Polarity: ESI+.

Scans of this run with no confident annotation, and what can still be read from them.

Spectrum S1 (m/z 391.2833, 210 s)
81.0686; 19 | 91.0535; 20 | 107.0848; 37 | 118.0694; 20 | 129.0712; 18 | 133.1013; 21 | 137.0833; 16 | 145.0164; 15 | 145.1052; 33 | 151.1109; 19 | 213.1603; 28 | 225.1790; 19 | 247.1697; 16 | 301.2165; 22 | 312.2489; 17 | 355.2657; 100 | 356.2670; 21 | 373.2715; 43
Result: Likely formula C24H38O4 ([M+H]+, ion C24H39O4+).

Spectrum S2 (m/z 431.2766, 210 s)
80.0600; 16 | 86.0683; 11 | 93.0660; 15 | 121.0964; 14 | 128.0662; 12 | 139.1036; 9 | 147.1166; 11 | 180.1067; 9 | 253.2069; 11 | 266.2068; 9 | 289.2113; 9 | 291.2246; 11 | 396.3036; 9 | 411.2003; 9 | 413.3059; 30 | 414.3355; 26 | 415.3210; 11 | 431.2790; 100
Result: Low-mass fragments fit 147.1166 C11H15+, 121.0964 C4H13N2O2+.

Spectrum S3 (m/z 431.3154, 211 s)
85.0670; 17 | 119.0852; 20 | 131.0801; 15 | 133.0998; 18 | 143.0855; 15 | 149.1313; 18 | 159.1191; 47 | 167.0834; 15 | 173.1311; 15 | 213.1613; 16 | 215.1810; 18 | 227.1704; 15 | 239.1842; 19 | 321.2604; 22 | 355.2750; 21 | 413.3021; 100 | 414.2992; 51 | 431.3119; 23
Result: Composition C27H43O4+; not identified further. Some main peaks are unassigned, so the spectrum may be mixed.

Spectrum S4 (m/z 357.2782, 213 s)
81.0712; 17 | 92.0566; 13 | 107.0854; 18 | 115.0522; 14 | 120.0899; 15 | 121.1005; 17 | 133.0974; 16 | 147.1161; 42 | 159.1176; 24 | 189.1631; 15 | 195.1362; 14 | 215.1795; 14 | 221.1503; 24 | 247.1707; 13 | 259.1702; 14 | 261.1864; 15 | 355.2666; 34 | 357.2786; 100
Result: Composition C24H37O2+; not identified further.

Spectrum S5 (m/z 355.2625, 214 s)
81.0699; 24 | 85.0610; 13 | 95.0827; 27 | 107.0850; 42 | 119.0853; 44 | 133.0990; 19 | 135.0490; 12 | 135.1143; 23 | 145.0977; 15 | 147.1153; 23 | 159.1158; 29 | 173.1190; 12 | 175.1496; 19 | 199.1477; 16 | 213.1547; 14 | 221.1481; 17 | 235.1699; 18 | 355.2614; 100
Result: Composition C24H35O2+; not identified further.

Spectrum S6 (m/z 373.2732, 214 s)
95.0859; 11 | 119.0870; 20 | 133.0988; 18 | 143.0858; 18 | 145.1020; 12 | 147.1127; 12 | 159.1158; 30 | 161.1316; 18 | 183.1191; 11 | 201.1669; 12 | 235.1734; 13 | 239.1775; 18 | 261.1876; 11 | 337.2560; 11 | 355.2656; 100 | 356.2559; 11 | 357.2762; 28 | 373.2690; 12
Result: Composition C24H37O3+; not identified further.

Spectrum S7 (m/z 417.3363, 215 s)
81.0695; 11 C6H9+ | 145.1008; 13 C11H13+ | 159.1173; 12 C12H15+ | 161.1327; 11 C12H17+ | 227.1821; 9 | 241.2010; 9 | 253.1989; 16 | 254.1994; 9 | 357.2827; 12 | 363.3096; 13 | 381.3125; 100 C27H41O+ (loss of 2 H2O) | 382.3179; 28 | 397.3125; 33 | 398.3153; 12 | 399.3245; 94 C27H43O2+ (loss of H2O) | 400.3286; 24 | 415.3235; 12 | 417.3411; 36
Result: Composition C27H45O3+; not identified further. This scan alone may not settle the call.

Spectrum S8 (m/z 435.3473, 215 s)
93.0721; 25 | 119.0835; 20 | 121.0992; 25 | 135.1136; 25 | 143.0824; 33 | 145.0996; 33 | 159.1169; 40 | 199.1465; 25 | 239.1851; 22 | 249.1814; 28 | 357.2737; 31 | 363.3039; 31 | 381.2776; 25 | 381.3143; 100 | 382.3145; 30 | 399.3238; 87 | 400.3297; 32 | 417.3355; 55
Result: Composition C27H47O4+; not identified further. Some main peaks are unassigned, so the spectrum may be mixed.

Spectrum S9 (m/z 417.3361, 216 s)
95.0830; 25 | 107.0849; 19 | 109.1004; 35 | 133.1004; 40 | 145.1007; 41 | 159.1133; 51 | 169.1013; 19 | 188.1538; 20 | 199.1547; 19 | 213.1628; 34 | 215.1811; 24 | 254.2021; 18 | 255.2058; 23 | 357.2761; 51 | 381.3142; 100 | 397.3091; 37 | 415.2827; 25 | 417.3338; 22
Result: Composition C27H45O3+; not identified further.

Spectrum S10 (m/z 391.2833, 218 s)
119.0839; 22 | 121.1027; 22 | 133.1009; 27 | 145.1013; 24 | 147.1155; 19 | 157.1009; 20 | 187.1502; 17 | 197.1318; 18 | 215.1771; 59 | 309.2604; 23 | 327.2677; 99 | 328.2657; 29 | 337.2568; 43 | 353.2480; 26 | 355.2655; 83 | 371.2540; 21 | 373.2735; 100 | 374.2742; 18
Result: Composition C24H39O4+; not identified further. This scan alone may not settle the call.

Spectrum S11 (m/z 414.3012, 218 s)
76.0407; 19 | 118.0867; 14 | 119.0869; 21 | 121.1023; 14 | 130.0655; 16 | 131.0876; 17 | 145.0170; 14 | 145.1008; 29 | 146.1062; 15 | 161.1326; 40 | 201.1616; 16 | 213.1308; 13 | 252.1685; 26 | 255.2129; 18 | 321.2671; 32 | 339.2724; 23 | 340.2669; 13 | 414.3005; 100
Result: Composition C26H40NO3+; not identified further. This scan alone may not settle the call.

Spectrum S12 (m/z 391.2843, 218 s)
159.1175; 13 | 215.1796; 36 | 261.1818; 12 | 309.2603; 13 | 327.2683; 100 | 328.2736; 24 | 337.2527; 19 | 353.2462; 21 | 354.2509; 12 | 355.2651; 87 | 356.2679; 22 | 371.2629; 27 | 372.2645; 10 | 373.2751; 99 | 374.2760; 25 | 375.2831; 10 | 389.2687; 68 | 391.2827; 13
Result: Composition C24H39O4+; not identified further. This scan alone may not settle the call.

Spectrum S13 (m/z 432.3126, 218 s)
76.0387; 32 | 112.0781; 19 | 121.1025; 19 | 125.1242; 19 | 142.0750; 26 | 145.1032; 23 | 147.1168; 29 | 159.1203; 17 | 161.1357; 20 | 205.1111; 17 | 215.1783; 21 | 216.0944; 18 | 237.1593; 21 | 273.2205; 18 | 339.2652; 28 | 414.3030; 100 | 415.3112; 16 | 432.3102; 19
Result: Composition C26H42NO4+; not identified further. This scan alone may not settle the call.

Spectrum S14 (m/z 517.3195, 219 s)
95.0849; 18 C7H11+ | 107.0853; 16 C8H11+ | 119.0858; 10 C9H11+ | 145.0990; 13 | 147.1167; 12 C11H15+ | 157.1010; 12 C12H13+ | 172.1246; 10 | 175.1471; 10 C13H19+ | 199.1480; 10 C15H19+ | 213.1578; 12 | 341.1757; 8 C18H29O4S+ | 401.3457; 10 | 463.2880; 100 C27H43O4S+ (loss of 3 H2O) | 464.2829; 20 | 465.2911; 16 | 481.2981; 31 C27H45O5S+ (loss of 2 H2O) | 514.3608; 10 | 515.3666; 18
Result: Composition C27H49O7S+; not identified further. This scan alone may not settle the call.

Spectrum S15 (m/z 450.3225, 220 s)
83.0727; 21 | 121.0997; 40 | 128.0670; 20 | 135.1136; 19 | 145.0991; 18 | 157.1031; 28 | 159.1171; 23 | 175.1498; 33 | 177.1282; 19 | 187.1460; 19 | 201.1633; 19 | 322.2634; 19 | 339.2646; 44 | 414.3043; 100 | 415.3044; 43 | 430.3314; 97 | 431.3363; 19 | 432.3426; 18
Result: Composition C26H44NO5+; not identified further.

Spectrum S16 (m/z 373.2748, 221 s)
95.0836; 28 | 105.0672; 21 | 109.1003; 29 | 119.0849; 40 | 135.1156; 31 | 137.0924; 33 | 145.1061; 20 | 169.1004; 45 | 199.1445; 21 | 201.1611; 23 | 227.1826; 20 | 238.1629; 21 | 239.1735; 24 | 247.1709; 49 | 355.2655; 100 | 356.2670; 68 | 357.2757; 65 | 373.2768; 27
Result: Composition C24H37O3+; not identified further. This scan alone may not settle the call. Some main peaks are unassigned, so the spectrum may be mixed.

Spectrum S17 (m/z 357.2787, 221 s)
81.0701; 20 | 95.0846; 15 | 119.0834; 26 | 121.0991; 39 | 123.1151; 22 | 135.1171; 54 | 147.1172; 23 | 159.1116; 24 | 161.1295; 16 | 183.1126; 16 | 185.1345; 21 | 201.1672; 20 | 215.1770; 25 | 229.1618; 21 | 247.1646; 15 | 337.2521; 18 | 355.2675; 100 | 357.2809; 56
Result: Low-mass fragments fit 135.1171 C10H15+, 95.0846 C7H11+, 81.0701 C6H9+.

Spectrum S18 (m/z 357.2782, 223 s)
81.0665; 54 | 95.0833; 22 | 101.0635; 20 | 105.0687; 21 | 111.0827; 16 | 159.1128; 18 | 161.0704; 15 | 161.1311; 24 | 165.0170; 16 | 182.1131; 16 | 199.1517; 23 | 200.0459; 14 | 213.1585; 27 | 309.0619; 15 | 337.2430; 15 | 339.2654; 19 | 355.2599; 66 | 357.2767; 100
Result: Tentative composition C24H37O2+. Some main peaks are unassigned, so the spectrum may be mixed.

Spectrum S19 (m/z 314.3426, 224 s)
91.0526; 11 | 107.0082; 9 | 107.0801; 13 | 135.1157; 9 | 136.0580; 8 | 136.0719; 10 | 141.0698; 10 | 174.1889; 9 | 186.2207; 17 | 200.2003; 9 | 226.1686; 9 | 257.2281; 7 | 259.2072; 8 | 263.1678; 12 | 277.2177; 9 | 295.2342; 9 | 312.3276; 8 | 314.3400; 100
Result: Unknown.

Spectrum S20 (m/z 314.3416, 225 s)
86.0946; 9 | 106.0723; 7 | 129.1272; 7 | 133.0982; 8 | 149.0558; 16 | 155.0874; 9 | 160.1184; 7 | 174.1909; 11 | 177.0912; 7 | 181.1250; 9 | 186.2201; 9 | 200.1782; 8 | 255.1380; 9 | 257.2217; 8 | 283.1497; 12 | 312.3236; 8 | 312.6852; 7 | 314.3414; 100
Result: Tentative composition C20H44NO+.

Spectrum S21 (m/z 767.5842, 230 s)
135.1161; 6 C10H15+ | 147.1152; 6 | 161.1316; 6 C12H17+ | 201.1632; 5 C15H21+ | 215.1793; 7 C16H23+ | 261.1854; 12 C17H25O2+ | 275.1945; 5 | 339.2689; 10 C24H35O+ | 357.2789; 100 C24H37O2+ | 358.2812; 24 | 375.2898; 18 C24H39O3+
Result: [M+H]+ of C48H78O7; a weak lead is CC(CCC(=O)OC1CCC2(C)C(CCC3C2CC(O)C2(C)C(C(C)CCC(=O)O)CCC32)C1)C1CCC2C3CCC4CC(O)CCC4(C)C3CC(O)C12C or something close to it. Likely class: Steroids and steroid derivatives.
Structure candidates for C48H78O7 [M+H]+, most likely first: CC(CCC(=O)OC1CCC2(C)C(C1)CC(O)C1C2CCC2(C)C(C(C)CCC(=O)O)CCC12)C1CCC2C3C(O)CC4CC(O)CCC4(C)C3CCC12C (12%); CC(CCC(=O)OC1CCC2(C)C(CCC3C2CC(O)C2(C)C(C(C)CCC(=O)O)CCC32)C1)C1CCC2C3CCC4CC(O)CCC4(C)C3CC(O)C12C (8%); CC(CCC(=O)O)C1CCC2C3C(O)CC4CC(OC(=O)CCC(C)C5CCC6C7CCC8CC(O)CCC8(C)C7CC(O)C56C)CCC4(C)C3CCC12C (3%); CC(CCC(=O)OC1CCC2(C)C(C1)CC(O)C1C2CCC2(C)C(C(C)CCC(=O)O)CCC12)C1CCC2C3CC(O)C4CC(O)CCC4(C)C3CCC12C (3%); CC(CCC(=O)OC1CC2CC(O)CCC2(C)C2CCC3(C)C(C(C)CCC(=O)O)CCC3C12)C1CCC2C3C(O)CC4CC(O)CCC4(C)C3CCC12C (3%); not listed (71%)

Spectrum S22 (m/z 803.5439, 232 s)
392.2485; 5 | 401.2527; 6 C21H37O7+ | 413.2666; 100 | 414.2701; 24 | 447.2425; 6 | 605.3961; 15 | 605.9009; 11 | 606.4011; 5
Result: Composition C48H76NaO8+; not identified further. This scan alone may not settle the call.

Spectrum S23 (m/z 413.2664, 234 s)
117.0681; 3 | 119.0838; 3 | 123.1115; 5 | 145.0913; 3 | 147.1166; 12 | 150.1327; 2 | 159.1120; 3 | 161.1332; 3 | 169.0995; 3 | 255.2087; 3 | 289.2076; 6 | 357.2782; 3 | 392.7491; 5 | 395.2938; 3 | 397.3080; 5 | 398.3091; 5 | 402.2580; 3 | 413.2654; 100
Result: Tentative composition C24H38NaO4+.

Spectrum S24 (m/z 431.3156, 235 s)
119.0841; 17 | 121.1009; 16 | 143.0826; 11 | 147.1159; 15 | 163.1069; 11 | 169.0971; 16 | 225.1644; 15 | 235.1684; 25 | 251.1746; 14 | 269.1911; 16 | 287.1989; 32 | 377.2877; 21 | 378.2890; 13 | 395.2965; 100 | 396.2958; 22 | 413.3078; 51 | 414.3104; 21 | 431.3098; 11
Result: Composition C27H43O4+; not identified further. This scan alone may not settle the call.

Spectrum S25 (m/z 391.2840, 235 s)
145.1007; 9 C11H13+ | 147.1154; 13 C11H15+ | 309.2574; 41 C23H33+ (loss of CH6O4) | 310.2617; 7 | 325.2527; 55 C23H33O+ (loss of CH6O3) | 326.2552; 12 | 327.2672; 20 C23H35O+ (loss of CH2O2 + H2O) | 335.2362; 7 | 337.2536; 16 | 353.2471; 20 | 354.2486; 8 | 355.2624; 76 C24H35O2+ (loss of 2 H2O) | 356.2661; 20 | 371.2589; 100 | 372.2615; 26 | 373.2731; 73 C24H37O3+ (loss of H2O) | 374.2758; 18 | 391.2836; 17 C24H39O4+ precursor
Result: Composition C24H39O4+; not identified further. Likely class: Steroids and steroid derivatives.
